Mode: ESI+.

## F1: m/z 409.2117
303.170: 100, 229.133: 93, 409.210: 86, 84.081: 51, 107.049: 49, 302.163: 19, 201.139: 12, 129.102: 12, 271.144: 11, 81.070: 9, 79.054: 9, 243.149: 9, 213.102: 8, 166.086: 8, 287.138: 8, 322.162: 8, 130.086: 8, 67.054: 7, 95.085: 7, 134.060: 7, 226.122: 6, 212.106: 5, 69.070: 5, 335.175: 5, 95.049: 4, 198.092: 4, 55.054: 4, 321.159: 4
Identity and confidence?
Ion formula probably C24H29N2O4+. Confidence 0.65. Observed at 6.8 min.
Peak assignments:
55.054 C4H7+
67.054 C5H7+
69.070 C5H9+
79.054 C6H7+
81.070 C6H9+
84.081 C5H10N+
95.049 C6H7O+
95.085 C7H11+
107.049 C7H7O+
129.102 C6H13N2O+
130.086 C6H12NO2+
134.060 C8H8NO+
166.086 C9H12NO2+
198.092 C13H12NO+
201.139 C13H17N2+
212.106 C14H14NO+
213.102 C13H13N2O+
226.122 C15H16NO+
229.133 C14H17N2O+
243.149 C15H19N2O+
271.144 C16H19N2O2+
287.138 C16H19N2O3+
302.163 C17H22N2O3+•
303.170 C17H23N2O3+
321.159 C20H21N2O2+ loss of C4H8O2
335.175 C21H23N2O2+ loss of C3H6O2
409.210 C24H29N2O4+ precursor

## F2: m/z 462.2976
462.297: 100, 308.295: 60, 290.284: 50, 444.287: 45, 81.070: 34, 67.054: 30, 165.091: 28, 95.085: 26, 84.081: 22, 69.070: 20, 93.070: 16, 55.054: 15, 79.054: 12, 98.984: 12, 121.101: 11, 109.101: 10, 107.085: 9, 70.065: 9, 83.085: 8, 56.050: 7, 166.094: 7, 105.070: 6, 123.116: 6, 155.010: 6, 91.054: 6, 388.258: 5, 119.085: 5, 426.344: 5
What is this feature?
Likely the lipid LPE O-18:3 (C23H44NO6P, [M+H]+). Confidence 0.83. Observed at 7.4 min.
Peak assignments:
55.054 C4H7+
56.050 C3H6N+
67.054 C5H7+
69.070 C5H9+
70.065 C4H8N+
79.054 C6H7+
81.070 C6H9+
83.085 C6H11+
84.081 C5H10N+
91.054 C7H7+
93.070 C7H9+
95.085 C7H11+
98.984 H4O4P+
105.070 C8H9+
107.085 C8H11+
109.101 C8H13+
119.085 C9H11+
121.101 C9H13+
123.116 C9H15+
155.010 C3H8O5P+
165.091 C10H13O2+
290.284 C20H36N+
308.295 C20H38NO+
444.287 C23H43NO5P+ loss of H2O
462.297 C23H45NO6P+ precursor

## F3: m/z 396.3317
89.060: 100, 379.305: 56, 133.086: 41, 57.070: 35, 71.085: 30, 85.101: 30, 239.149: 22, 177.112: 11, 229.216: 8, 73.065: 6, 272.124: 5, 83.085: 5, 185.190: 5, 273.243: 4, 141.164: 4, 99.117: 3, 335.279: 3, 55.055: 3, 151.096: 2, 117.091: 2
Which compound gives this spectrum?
[M+NH4]+ of C20H42O6; a weak lead is 2-[2-[2-[2-(2-decoxyethoxy)ethoxy]ethoxy]ethoxy]ethanol, CCCCCCCCCCOCCOCCOCCOCCOCCO or something close to it. Confidence 0.53. Observed at 7.5 min.
Peak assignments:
57.070 C4H9+
71.085 C5H11+
73.065 C4H9O+
83.085 C6H11+
85.101 C6H13+
89.060 C4H9O2+
133.086 C6H13O3+
177.112 C8H17O4+
185.190 C12H25O+
239.149 C10H23O6+
379.305 C20H43O6+ loss of NH3
Ranked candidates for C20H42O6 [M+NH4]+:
2-[2-[2-[2-(2-decoxyethoxy)ethoxy]ethoxy]ethoxy]ethanol, CCCCCCCCCCOCCOCCOCCOCCOCCO: 53%
CCCCC(C)CCCCOCCOCCOCCOCCOCCO: 6%
CCCCCCC(C)CCOCCOCCOCCOCCOCCO: 5%
CC(C)CCCCCCCOCCOCCOCCOCCOCCO: 4%
CCCCCC(C)CCCOCCOCCOCCOCCOCCO: 4%
other: 28%

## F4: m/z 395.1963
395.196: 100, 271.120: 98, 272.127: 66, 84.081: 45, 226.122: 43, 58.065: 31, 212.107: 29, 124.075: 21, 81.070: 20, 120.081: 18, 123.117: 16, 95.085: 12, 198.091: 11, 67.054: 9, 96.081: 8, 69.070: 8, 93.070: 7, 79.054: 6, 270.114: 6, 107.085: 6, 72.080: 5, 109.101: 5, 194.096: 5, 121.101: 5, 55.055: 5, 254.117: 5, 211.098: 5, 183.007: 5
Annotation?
Ion formula probably C23H27N2O4+. Confidence 0.51. Observed at 7.3 min.
Peak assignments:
55.055 C4H7+
58.065 C3H8N+
67.054 C5H7+
69.070 C5H9+
72.080 C4H10N+
79.054 C6H7+
81.070 C6H9+
84.081 C5H10N+
93.070 C7H9+
95.085 C7H11+
96.081 C6H10N+
107.085 C8H11+
109.101 C8H13+
120.081 C8H10N+
121.101 C9H13+
123.117 C9H15+
124.075 C7H10NO+
194.096 C14H12N+
198.091 C13H12NO+
212.107 C14H14NO+
226.122 C15H16NO+
254.117 C16H16NO2+
271.120 C16H17NO3+•
272.127 C16H18NO3+
395.196 C23H27N2O4+ precursor

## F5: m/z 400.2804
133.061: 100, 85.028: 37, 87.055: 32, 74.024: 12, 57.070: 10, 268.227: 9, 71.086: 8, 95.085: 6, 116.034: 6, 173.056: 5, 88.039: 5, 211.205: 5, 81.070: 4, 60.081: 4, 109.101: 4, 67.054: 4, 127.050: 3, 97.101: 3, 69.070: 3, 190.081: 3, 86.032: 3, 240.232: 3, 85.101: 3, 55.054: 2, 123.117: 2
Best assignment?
[M+H]+ of C20H37N3O5; a weak lead is CCCCCCCCCCCCCC(=O)NCC(=O)NC(CC(N)=O)C(=O)O or something close to it. Confidence 0.69. Observed at 7.0 min.
Peak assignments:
57.070 C4H9+
71.086 C5H11+
74.024 C2H4NO2+
81.070 C6H9+
85.028 C4H5O2+
87.055 C3H7N2O+
88.039 C3H6NO2+
95.085 C7H11+
116.034 C4H6NO3+
133.061 C4H9N2O3+
173.056 C6H9N2O4+
211.205 C14H27O+
268.227 C16H30NO2+
Ranked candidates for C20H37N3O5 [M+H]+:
CCCCCCCCCCCCCC(=O)NCC(=O)NC(CC(N)=O)C(=O)O: 69%
other: 31%

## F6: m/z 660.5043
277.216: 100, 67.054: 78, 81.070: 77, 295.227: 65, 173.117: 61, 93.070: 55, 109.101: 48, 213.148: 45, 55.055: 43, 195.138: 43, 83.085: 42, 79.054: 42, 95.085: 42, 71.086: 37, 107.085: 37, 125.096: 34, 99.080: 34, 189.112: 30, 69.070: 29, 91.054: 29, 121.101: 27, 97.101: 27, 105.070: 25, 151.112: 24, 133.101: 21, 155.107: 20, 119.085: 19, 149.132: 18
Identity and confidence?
Formula candidates: C36H70NO9+ (100% of fragment height). Under C36H70NO9+: main product ions: 295.227 C18H31O3+, 277.216 C18H29O2+, 213.148 C12H21O3+, 195.138 C12H19O2+, 189.112 C9H17O4+, 173.117 C9H17O3+, 155.107 C9H15O2+, 151.112 C10H15O+, 149.132 C11H17+, 133.101 C10H13+, 125.096 C8H13O+, 121.101 C9H13+, 119.085 C9H11+, 109.101 C8H13+, 107.085 C8H11+, 105.070 C8H9+, 99.080 C6H11O+, 97.101 C7H13+, 95.085 C7H11+, 93.070 C7H9+, 91.054 C7H7+, 83.085 C6H11+, 81.070 C6H9+, 79.054 C6H7+, 71.086 C5H11+, 69.070 C5H9+, 67.054 C5H7+, 55.055 C4H7+. Observed at 6.9 min.

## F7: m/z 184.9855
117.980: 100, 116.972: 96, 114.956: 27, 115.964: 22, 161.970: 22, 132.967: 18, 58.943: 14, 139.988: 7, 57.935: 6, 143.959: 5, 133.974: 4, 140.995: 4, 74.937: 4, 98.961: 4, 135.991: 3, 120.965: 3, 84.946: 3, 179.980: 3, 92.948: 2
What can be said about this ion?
Reads as inorganic or metal-containing ion. Confidence 0.80. Observed at 7.3 min.

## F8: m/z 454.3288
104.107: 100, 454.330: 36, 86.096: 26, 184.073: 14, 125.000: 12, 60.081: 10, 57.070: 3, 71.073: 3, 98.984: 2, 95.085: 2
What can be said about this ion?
Likely the lipid LPC O-14:0 (C22H48NO6P, [M+H]+). Confidence 0.81. Observed at 7.1 min.
Peak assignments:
60.081 C3H10N+
86.096 C5H12N+
104.107 C5H14NO+
125.000 C2H6O4P+
184.073 C5H15NO4P+
454.330 C22H49NO6P+ precursor

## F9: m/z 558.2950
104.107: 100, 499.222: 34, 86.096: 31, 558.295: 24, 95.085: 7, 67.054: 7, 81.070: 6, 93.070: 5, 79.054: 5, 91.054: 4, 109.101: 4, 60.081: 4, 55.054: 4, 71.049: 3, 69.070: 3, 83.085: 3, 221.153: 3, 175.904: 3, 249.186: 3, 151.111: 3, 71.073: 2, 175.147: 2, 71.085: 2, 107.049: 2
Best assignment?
A weak lead: LPC 18:2, C26H50NO7P, [M+K]+. Confidence 0.56. Observed at 7.3 min.
Peak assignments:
67.054 C5H7+
79.054 C6H7+
81.070 C6H9+
86.096 C5H12N+
91.054 C7H7+
93.070 C7H9+
95.085 C7H11+
104.107 C5H14NO+
499.222 C23H41KO7P+ loss of C3H9N
558.295 C26H50KNO7P+ precursor

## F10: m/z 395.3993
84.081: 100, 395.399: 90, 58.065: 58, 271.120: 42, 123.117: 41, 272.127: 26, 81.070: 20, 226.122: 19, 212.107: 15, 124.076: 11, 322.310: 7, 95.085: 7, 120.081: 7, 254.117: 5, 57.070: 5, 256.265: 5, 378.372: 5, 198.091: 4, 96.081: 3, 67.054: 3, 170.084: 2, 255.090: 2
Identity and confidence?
Likely N-(2,2,6,6-tetramethylpiperidin-4-yl)hexadecanamide, CCCCCCCCCCCCCCCC(=O)NC1CC(C)(C)NC(C)(C)C1 or a close isomer (C25H50N2O, [M+H]+). Confidence 0.73. Observed at 7.1 min.
Peak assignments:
57.070 C4H9+
58.065 C3H8N+
81.070 C6H9+
84.081 C5H10N+
95.085 C7H11+
120.081 C8H10N+
123.117 C9H15+
124.076 C7H10NO+
322.310 C21H40NO+ loss of C4H11N
378.372 C25H48NO+ loss of NH3
395.399 C25H51N2O+ precursor
Ranked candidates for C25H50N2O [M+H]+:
N-(2,2,6,6-tetramethylpiperidin-4-yl)hexadecanamide, CCCCCCCCCCCCCCCC(=O)NC1CC(C)(C)NC(C)(C)C1: 73%
other: 27%

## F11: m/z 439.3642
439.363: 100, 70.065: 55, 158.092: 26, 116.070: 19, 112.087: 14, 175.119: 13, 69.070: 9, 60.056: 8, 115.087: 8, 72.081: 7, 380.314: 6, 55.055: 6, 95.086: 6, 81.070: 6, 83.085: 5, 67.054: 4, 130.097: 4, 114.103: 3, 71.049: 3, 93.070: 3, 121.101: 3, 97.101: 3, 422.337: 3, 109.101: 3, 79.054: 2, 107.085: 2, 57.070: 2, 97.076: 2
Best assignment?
A weak lead: FA 18:1 amide of arginine, C24H46N4O3, [M+H]+. Confidence 0.52. Observed at 6.9 min.
Peak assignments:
55.055 C4H7+
67.054 C5H7+
69.070 C5H9+
70.065 C4H8N+
71.049 C4H7O+
72.081 C4H10N+
81.070 C6H9+
83.085 C6H11+
93.070 C7H9+
95.086 C7H11+
97.101 C7H13+
109.101 C8H13+
112.087 C5H10N3+
114.103 C5H12N3+
115.087 C5H11N2O+
116.070 C5H10NO2+
121.101 C9H13+
130.097 C5H12N3O+
158.092 C6H12N3O2+
175.119 C6H15N4O2+
422.337 C24H44N3O3+ loss of NH3
439.363 C24H47N4O3+ precursor

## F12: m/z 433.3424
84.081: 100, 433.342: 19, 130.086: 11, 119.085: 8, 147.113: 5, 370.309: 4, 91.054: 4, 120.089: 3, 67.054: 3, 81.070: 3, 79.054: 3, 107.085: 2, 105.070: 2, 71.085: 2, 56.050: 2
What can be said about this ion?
Likely the lipid FA 20:4 amide of lysine (C26H44N2O3, [M+H]+). Confidence 0.87. Observed at 6.9 min.
Peak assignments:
84.081 C5H10N+
119.085 C9H11+
130.086 C6H12NO2+
147.113 C6H15N2O2+
370.309 C25H40NO+ loss of CH5NO2
433.342 C26H45N2O3+ precursor

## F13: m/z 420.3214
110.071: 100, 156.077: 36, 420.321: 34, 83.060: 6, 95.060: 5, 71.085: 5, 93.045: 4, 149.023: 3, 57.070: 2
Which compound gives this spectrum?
A weak lead: FA 18:1 amide of histidine, C24H41N3O3, [M+H]+. Confidence 0.55. Observed at 6.9 min.
Peak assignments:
71.085 C5H11+
83.060 C4H7N2+
95.060 C5H7N2+
110.071 C5H8N3+
156.077 C6H10N3O2+
420.321 C24H42N3O3+ precursor

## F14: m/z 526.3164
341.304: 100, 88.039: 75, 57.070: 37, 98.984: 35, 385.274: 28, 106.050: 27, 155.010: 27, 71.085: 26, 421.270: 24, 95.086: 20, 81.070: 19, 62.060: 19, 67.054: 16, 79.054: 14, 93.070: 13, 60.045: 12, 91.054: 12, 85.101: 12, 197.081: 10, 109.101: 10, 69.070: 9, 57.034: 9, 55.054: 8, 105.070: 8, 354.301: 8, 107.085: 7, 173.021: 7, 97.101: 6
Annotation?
A weak lead: LPS 18:0, C24H48NO9P, [M+H]+. Confidence 0.68. Observed at 7.2 min.
Peak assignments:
55.054 C4H7+
57.034 C3H5O+
57.070 C4H9+
60.045 C2H6NO+
62.060 C2H8NO+
67.054 C5H7+
69.070 C5H9+
71.085 C5H11+
79.054 C6H7+
81.070 C6H9+
85.101 C6H13+
88.039 C3H6NO2+
91.054 C7H7+
93.070 C7H9+
95.086 C7H11+
97.101 C7H13+
98.984 H4O4P+
105.070 C8H9+
106.050 C3H8NO3+
107.085 C8H11+
109.101 C8H13+
155.010 C3H8O5P+
173.021 C3H10O6P+
197.081 C10H13O4+
341.304 C21H41O3+
354.301 C21H40NO3+
421.270 C21H42O6P+

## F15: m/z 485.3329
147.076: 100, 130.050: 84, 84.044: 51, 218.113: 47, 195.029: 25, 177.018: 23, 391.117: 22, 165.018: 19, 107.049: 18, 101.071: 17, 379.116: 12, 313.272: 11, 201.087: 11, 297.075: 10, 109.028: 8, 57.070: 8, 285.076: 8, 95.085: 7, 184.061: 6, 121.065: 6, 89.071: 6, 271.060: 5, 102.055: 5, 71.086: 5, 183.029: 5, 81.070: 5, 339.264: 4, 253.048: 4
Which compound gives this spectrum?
Ion C24H45N4O6+, likely [M+H]+ of C24H44N4O6; structure open. This scan alone may not settle the call. Confidence 0.84. Observed at 7.0 min.
Peak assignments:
57.070 C4H9+
71.086 C5H11+
81.070 C6H9+
84.044 C4H6NO+
89.071 C3H9N2O+
95.085 C7H11+
101.071 C4H9N2O+
102.055 C4H8NO2+
107.049 C7H7O+
109.028 C6H5O2+
121.065 C8H9O+
130.050 C5H8NO3+
147.076 C5H11N2O3+
165.018 C8H5O4+
177.018 C9H5O4+
183.029 C8H7O5+
184.061 C8H10NO4+
195.029 C9H7O5+
201.087 C8H13N2O4+
218.113 C8H16N3O4+
339.264 C19H35N2O3+
Ranked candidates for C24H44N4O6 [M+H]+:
CCCCCCCCCCCCCC(=O)NCC(=O)NC(C)C(=O)NC(CCC(N)=O)C(=O)O: 38%
other: 62%

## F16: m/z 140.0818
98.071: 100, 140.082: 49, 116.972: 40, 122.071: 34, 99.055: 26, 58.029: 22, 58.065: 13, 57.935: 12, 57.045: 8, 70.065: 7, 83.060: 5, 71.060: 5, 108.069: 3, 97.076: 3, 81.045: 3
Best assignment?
Ion C6H10N3O+, likely [M+H]+ of C6H9N3O; structure open. Confidence 0.83. Observed at 7.1 min.
Peak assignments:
57.045 C2H5N2+ loss of C4H5NO
58.029 C2H4NO+ loss of C4H6N2
58.065 C3H8N+ loss of C3H2N2O
70.065 C4H8N+ loss of C2H2N2O
71.060 C3H7N2+ loss of C3H3NO
83.060 C4H7N2+ loss of C2H3NO
98.071 C4H8N3+ loss of C2H2O
99.055 C4H7N2O+ loss of C2H3N
122.071 C6H8N3+ loss of H2O
140.082 C6H10N3O+ precursor

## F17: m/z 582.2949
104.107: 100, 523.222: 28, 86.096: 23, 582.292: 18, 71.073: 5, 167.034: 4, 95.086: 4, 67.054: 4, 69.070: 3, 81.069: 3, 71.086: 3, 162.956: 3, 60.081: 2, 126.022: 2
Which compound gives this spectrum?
Ion formula probably C28H50KNO7P+. This scan alone may not settle the call. Confidence 0.72. Observed at 7.3 min.
Peak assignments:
86.096 C5H12N+
104.107 C5H14NO+
523.222 C25H41KO7P+ loss of C3H9N
582.292 C28H50KNO7P+ precursor

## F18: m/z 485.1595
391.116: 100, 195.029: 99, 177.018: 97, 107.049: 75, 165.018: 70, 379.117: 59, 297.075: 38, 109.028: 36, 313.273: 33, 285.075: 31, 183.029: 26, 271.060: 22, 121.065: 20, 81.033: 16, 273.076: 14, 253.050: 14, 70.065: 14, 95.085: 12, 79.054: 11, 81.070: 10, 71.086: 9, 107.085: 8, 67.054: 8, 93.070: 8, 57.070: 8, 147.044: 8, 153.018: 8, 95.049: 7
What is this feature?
Small ions: 121.065 C8H9O+, 109.028 C6H5O2+, 107.085 C8H11+, 107.049 C7H7O+, 95.085 C7H11+, 95.049 C6H7O+, 93.070 C7H9+, 81.070 C6H9+, 81.033 C5H5O+, 79.054 C6H7+, 71.086 C5H11+, 70.065 C4H8N+, 67.054 C5H7+, 57.070 C4H9+. Observed at 6.9 min.

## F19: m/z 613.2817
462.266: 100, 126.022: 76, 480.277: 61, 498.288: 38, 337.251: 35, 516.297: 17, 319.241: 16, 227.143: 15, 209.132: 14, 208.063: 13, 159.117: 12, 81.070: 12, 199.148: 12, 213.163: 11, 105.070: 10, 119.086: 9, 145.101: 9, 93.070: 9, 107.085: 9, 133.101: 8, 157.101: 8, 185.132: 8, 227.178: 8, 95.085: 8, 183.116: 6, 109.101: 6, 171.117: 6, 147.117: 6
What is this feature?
Composition C26H49N2O10S2+; not identified further. Confidence 0.97. Observed at 6.9 min.
Peak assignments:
81.070 C6H9+
93.070 C7H9+
95.085 C7H11+
105.070 C8H9+
107.085 C8H11+
109.101 C8H13+
119.086 C9H11+
126.022 C2H8NO3S+
133.101 C10H13+
145.101 C11H13+
147.117 C11H15+
157.101 C12H13+
159.117 C12H15+
171.117 C13H15+
183.116 C14H15+
185.132 C14H17+
199.148 C15H19+
208.063 C7H14NO4S+
213.163 C16H21+
227.143 C16H19O+
227.178 C17H23+
516.297 C26H46NO7S+ loss of H3NO3S

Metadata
Sample origin: Mus musculus
Mass spectrometer: Q Exactive
Title: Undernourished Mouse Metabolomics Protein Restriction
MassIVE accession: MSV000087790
